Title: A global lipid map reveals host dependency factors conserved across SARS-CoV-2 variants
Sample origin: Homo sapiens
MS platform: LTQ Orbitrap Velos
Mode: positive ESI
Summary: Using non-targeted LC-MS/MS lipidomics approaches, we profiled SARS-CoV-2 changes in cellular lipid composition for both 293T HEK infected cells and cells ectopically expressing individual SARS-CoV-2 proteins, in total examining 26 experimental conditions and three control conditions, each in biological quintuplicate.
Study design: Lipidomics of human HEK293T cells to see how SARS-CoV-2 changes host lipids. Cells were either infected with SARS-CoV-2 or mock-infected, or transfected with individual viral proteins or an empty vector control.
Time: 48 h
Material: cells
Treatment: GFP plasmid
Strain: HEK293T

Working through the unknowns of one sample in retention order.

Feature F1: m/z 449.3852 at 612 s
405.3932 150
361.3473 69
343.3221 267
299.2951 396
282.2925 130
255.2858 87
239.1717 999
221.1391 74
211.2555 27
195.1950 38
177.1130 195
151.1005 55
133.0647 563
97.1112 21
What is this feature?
C25H53O6+; most likely C25H52O6 as [M+H]+. No structure assigned. A better scan would help confirm this. (p = 0.91).
Candidates for C25H52O6 [M+H]+, with the chance of each: CCCCCCCCCCCCCCCOCCOCCOCCOCCOCCO, p=43% | CC(C)CCCC(C)CCCC(C)CCOCCOCCOCCOCCOCCO, p=7% | other, p=50%
Peaks: m/z 343.3221 C21H43O3+ loss of C4H10O3 | m/z 299.2951 C19H39O2+ loss of C6H14O4 | m/z 133.0647 C9H9O+

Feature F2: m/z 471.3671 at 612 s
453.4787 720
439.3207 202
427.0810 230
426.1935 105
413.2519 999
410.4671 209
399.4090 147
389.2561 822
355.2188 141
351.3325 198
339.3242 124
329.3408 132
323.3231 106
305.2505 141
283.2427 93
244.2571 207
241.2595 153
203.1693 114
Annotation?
The ion is C25H52NaO6+. This ion alone may not settle the call.

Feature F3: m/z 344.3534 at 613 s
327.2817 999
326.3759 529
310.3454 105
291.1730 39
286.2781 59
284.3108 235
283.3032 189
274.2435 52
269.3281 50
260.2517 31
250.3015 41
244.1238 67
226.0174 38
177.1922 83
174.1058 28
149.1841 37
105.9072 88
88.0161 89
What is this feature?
Best ion formula, uncertain: C21H46NO2+. Some main peaks are unassigned, so the spectrum may be mixed.

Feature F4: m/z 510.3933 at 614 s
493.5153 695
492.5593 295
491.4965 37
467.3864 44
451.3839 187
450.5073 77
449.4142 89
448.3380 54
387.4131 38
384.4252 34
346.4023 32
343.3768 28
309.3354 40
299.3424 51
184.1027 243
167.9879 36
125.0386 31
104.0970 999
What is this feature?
Best ion formula, uncertain: C26H57NO6P+. Some main peaks are unassigned, so the spectrum may be mixed.

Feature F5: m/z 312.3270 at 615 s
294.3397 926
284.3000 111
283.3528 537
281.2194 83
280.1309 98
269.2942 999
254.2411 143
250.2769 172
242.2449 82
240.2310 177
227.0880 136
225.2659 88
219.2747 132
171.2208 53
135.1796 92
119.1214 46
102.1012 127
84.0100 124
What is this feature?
Best ion formula, uncertain: C20H42NO+. A better scan would help confirm this. Some main peaks are unassigned, so the spectrum may be mixed.

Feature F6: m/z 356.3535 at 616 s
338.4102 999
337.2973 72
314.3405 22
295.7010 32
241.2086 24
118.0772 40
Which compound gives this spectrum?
The ion is C22H46NO2+. Some main peaks are unassigned, so the spectrum may be mixed.

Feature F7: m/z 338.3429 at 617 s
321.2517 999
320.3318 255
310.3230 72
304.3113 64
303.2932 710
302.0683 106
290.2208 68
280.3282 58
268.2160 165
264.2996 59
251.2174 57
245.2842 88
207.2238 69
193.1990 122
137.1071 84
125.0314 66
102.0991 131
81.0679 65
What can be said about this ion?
Best ion formula, uncertain: C22H44NO+. Some main peaks are unassigned, so the spectrum may be mixed.

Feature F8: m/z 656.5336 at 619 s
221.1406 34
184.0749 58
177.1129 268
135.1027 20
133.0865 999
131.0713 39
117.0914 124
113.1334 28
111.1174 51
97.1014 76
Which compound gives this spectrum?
[M+NH4]+ of C34H70O10; a weak lead is CCCCCCCCCCCCCCCCOCCOCCOCCOCCOCCOCCOCCOCCOCCO or something close to it. Class: Organooxygen compounds. (p = 0.62).
Candidates for C34H70O10 [M+NH4]+, with the chance of each: CCCCCCCCCCCCCCCCOCCOCCOCCOCCOCCOCCOCCOCCOCCO, p=62% | other, p=38%
Peaks: m/z 117.0914 C6H13O2+ | m/z 111.1174 C8H15+ | m/z 97.1014 C7H13+

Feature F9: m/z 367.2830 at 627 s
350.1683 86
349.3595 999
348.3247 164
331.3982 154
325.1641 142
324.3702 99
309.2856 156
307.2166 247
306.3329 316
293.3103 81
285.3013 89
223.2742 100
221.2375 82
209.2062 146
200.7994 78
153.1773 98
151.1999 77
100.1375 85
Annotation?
The ion is C20H40NaO4+. This ion alone may not settle the call. Some main peaks are unassigned, so the spectrum may be mixed.

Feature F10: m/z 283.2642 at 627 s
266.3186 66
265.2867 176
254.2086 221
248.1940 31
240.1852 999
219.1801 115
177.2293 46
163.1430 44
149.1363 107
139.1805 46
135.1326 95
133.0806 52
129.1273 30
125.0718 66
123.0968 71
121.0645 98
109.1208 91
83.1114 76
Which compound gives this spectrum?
Best ion formula, uncertain: C18H35O2+. A better scan would help confirm this. Some main peaks are unassigned, so the spectrum may be mixed.

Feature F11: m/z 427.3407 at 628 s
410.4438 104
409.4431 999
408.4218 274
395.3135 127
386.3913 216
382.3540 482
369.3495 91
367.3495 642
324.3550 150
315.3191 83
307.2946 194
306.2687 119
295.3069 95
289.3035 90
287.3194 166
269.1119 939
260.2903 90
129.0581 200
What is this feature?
The ion is C23H48NaO5+. This ion alone may not settle the call. Some main peaks are unassigned, so the spectrum may be mixed.

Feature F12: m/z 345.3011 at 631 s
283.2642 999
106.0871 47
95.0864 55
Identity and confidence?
C20H41O4+; most likely C20H40O4 as [M+H]+. No structure assigned. Class: Fatty Acyls. (p = 0.82).
Candidates for C20H40O4 [M+H]+, with the chance of each: 2-(2-hydroxyethoxy)ethyl hexadecanoate, CCCCCCCCCCCCCCCC(=O)OCCOCCO, p=22% | 14-(1-hydroxyethoxy)-3,3,14-trimethylpentadecanoic acid, CC(O)OC(C)(C)CCCCCCCCCCC(C)(C)CC(=O)O, p=4% | other, p=74%
Peaks: m/z 283.2642 C18H35O2+ loss of C2H6O2 | m/z 95.0864 C7H11+

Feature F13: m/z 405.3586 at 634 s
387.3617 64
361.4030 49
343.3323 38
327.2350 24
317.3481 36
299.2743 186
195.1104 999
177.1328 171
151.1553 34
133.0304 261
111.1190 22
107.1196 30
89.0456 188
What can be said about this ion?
The ion is C23H49O5+. A better scan would help confirm this. Some main peaks are unassigned, so the spectrum may be mixed.

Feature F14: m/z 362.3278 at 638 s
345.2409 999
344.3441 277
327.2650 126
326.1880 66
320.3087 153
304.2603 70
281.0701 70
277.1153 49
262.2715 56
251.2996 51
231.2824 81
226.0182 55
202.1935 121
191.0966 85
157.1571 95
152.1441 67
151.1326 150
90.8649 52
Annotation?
Best ion formula, uncertain: C20H44NO4+. Some main peaks are unassigned, so the spectrum may be mixed.

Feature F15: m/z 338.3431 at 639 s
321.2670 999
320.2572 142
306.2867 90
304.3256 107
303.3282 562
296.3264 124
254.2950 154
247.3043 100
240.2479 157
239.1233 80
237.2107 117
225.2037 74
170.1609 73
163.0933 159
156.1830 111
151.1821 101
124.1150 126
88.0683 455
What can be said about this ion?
Best ion formula, uncertain: C22H44NO+. A better scan would help confirm this. Some main peaks are unassigned, so the spectrum may be mixed.
